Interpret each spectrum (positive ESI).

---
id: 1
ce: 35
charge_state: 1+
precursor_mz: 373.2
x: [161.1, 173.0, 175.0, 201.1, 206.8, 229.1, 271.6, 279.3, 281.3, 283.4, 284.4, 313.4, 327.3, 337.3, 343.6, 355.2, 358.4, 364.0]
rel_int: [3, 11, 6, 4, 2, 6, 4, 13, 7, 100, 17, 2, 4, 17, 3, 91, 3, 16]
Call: Tentative composition C23H33O4+. This spectrum alone may not be enough to confirm it. RT 4763 s.

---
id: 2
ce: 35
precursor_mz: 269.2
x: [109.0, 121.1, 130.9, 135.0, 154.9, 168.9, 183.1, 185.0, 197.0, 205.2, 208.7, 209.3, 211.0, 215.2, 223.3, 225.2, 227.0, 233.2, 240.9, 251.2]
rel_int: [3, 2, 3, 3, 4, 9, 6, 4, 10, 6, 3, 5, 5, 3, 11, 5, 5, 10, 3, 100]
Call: Tentative composition C16H29O3+. This spectrum alone may not be enough to confirm it. RT 4771 s.

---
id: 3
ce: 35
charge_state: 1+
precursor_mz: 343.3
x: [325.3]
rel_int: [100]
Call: Tentative composition C20H39O2S+. This spectrum alone may not be enough to confirm it. RT 4778 s.

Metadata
Mass spectrometer: LTQ-FT (Thermo Fisher Scientific)
This injection: blank injection
Project: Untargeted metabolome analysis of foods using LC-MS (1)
